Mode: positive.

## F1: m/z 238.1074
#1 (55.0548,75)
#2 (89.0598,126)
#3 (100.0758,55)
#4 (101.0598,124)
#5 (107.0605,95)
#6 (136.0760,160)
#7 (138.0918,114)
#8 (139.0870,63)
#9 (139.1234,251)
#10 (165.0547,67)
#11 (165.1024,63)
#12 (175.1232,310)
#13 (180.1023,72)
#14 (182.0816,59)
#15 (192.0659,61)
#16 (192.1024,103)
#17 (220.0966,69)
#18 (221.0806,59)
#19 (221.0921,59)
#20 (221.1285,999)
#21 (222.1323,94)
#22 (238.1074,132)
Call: Best ion formula, uncertain: C12H16NO4+. Much of the strong signal is not assigned to this ion. Eluted at 2.1 min.

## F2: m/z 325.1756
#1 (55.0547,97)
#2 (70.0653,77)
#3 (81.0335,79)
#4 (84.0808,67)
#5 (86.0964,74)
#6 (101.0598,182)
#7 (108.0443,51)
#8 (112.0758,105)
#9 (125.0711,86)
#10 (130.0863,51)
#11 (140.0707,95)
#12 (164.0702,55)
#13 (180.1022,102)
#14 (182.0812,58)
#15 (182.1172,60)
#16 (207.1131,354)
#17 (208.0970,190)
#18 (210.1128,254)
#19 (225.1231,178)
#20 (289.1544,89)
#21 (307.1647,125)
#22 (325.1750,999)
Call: Likely formula C16H24N2O5 ([M+H]+, ion C16H25N2O5+). A better scan would help confirm this. Estimated probability 0.73. Eluted at 2.2 min.
Fragment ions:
  55.0547 C4H7+
  70.0653 C4H8N+
  81.0335 C5H5O+
  84.0808 C5H10N+
  86.0964 C5H12N+
  101.0598 C5H9O2+
  108.0443 C6H6NO+
  112.0758 C6H10NO+
  125.0711 C6H9N2O+
  130.0863 C6H12NO2+
  140.0707 C7H10NO2+
  164.0702 C9H10NO2+
  180.1022 C10H14NO2+
  182.0812 C9H12NO3+
  182.1172 C10H16NO2+
  207.1131 C11H15N2O2+
  208.0970 C11H14NO3+
  210.1128 C11H16NO3+
  225.1231 C11H17N2O3+
  289.1544 C16H21N2O3+ (loss of 2 H2O)
  307.1647 C16H23N2O4+ (loss of H2O)
  325.1750 C16H25N2O5+ (precursor)

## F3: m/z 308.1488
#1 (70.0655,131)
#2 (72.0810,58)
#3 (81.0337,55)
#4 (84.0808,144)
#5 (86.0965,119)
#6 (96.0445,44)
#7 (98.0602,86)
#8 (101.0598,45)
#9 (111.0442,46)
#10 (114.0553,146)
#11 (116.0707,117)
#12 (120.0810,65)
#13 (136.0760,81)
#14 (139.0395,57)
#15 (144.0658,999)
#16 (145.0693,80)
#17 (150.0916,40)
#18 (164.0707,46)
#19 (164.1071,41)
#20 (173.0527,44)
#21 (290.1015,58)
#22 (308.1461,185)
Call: Likely formula C16H21NO5 ([M+H]+, ion C16H22NO5+). Estimated probability 0.72. Eluted at 2.2 min.
Fragment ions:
  70.0655 C4H8N+
  72.0810 C4H10N+
  81.0337 C5H5O+
  84.0808 C5H10N+
  86.0965 C5H12N+
  96.0445 C5H6NO+
  98.0602 C5H8NO+
  101.0598 C5H9O2+
  111.0442 C6H7O2+
  114.0553 C5H8NO2+
  116.0707 C5H10NO2+
  120.0810 C8H10N+
  136.0760 C8H10NO+
  139.0395 C7H7O3+
  144.0658 C6H10NO3+
  164.0707 C9H10NO2+
  164.1071 C10H14NO+
  308.1461 C16H22NO5+ (precursor)
Candidates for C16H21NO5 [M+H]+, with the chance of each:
  2-(4-phenylbutanoylamino)hexanedioic acid, O=C(O)CCCC(NC(=O)CCCc1ccccc1)C(=O)O (15%)
  something else (85%)
